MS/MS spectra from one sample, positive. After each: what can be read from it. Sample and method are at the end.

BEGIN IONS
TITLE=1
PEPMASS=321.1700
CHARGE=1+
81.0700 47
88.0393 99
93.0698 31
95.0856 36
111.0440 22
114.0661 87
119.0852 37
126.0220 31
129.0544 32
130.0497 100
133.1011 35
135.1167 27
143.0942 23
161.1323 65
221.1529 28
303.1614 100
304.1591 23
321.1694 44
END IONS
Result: Low-mass fragments fit 161.1323 C12H17+, 135.1167 C10H15+, 133.1011 C10H13+, 130.0497 C5H8NO3+, 119.0852 C9H11+, 114.0661 C4H8N3O+, 111.0440 C6H7O2+, 95.0856 C7H11+, 93.0698 C7H9+, 88.0393 C3H6NO2+, 81.0700 C6H9+. Eluted at 3.0 min.

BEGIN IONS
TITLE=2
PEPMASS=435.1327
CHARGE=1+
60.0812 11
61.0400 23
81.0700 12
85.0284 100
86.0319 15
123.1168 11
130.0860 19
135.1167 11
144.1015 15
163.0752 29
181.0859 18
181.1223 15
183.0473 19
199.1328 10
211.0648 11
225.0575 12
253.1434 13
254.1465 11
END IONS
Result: Low-mass fragments fit 135.1167 C10H15+, 123.1168 C9H15+, 85.0284 C4H5O2+, 81.0700 C6H9+, 60.0812 C3H10N+. Often a marker: 85.0284 (the acylcarnitine marker); isomers are possible. Formula candidates: C19H23N4O6S+ (91% of fragment height). Eluted at 3.0 min.

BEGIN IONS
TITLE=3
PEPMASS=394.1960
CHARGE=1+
86.0964 73 C5H12N+
120.0807 97 C8H10N+
123.1167 11 C9H15+
130.0649 8 C9H8N+
147.1165 8 C11H15+
155.1179 7 C8H15N2O+
165.0909 10 C10H13O2+
165.1273 14 C11H17O+
166.0860 21 C9H12NO2+
183.1378 23 C11H19O2+
184.0967 6 C9H14NO3+
201.1235 100 C9H17N2O3+
218.0812 11 C12H12NO3+
229.1181 16 C10H17N2O4+
235.1076 92 C12H15N2O3+
236.1113 5
262.0751 9
263.1019 13 C13H15N2O4+
END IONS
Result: Tentatively Leu-Phe-Asp, CC(C)CC(N)C(=O)NC(Cc1ccccc1)C(=O)NC(CC(=O)O)C(=O)O or a related isomer (C19H27N3O6, [M+H]+). Estimated probability 0.52. Eluted at 3.1 min.

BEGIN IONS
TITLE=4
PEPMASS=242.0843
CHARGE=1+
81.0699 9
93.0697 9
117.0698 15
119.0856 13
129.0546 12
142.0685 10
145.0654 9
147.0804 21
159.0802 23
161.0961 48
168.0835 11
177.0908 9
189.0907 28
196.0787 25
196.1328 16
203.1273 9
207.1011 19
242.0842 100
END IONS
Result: Precursor loses CH2O2 to 196.0787, C2H2O3 to 168.0835. Low-mass fragments fit 129.0546 C6H9O3+, 119.0856 C9H11+, 117.0698 C9H9+, 93.0697 C7H9+, 81.0699 C6H9+. Eluted at 3.1 min.

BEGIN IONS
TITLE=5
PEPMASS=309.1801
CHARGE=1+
55.0547 16 C4H7+
67.0546 5 C5H7+
81.0700 13 C6H9+
83.0856 46 C6H11+
85.0285 22 C4H5O2+
119.0855 7 C9H11+
123.1167 19 C9H15+
126.0913 100 C7H12NO+
141.1273 15 C9H17O+
166.0862 37 C9H12NO2+
199.0753 4 C13H11O2+
231.1017 4 C14H15O3+
249.1118 4 C14H17O4+
291.1245 7
291.1699 59 C16H23N2O3+
END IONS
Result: Tentative composition C16H25N2O4+. This spectrum alone may not be enough to confirm it. Estimated probability 0.63. Eluted at 3.3 min.

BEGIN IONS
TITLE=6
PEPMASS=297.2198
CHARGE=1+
61.0400 37
81.0700 17 C6H9+
85.0284 100
93.0699 15 C7H9+
95.0855 23 C7H11+
107.0856 16 C8H11+
109.1011 43 C8H13+
145.1013 21 C11H13+
147.1168 14 C11H15+
159.1169 18 C12H15+
169.1008 18 C13H13+
171.1167 15 C13H15+
197.1326 15 C15H17+
215.1436 24 C15H19O+
239.1278 16
269.2262 13 C20H29+
279.2099 36 C21H27+
297.2195 72 precursor
END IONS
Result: Composition C21H29O+; not identified further. Estimated probability 1.00. Eluted at 3.5 min.

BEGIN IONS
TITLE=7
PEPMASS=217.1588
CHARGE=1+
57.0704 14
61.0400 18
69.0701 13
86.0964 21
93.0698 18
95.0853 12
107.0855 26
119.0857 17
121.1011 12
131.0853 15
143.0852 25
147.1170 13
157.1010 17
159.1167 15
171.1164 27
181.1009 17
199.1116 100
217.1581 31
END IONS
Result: Precursor loses C2H6O to 171.1164. Low-mass fragments fit 171.1164 C13H15+, 159.1167 C12H15+, 157.1010 C12H13+, 147.1170 C11H15+, 143.0852 C11H11+, 131.0853 C10H11+, 121.1011 C9H13+, 119.0857 C9H11+, 107.0855 C8H11+, 95.0853 C7H11+, 93.0698 C7H9+, 69.0701 C5H9+, 57.0704 C4H9+. Eluted at 3.6 min.

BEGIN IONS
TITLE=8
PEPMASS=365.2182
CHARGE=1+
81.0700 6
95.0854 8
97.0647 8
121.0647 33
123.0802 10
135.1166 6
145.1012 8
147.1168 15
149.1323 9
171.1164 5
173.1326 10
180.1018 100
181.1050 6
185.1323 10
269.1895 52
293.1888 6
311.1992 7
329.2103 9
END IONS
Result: Low-mass fragments fit 173.1326 C13H17+, 171.1164 C13H15+, 149.1323 C11H17+, 147.1168 C11H15+, 145.1012 C11H13+, 135.1166 C10H15+, 121.0647 C8H9O+, 95.0854 C7H11+, 81.0700 C6H9+. Formula candidates: C18H29N4O4+ (85% of fragment height). Eluted at 3.6 min.

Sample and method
Sample origin: Homo sapiens
Instrument: Q Exactive
Study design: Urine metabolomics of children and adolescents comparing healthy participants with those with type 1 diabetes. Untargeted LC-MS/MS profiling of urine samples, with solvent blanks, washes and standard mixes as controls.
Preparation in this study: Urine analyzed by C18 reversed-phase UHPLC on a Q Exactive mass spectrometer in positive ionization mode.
This injection: method: C18 RP-UHPLC positive mode, Q Exactive; clinical group: healthy; material: urine
Dataset: SEED Grants - - Urine
Tags: GNPS, Urine, SEED Grants, Metabolomics
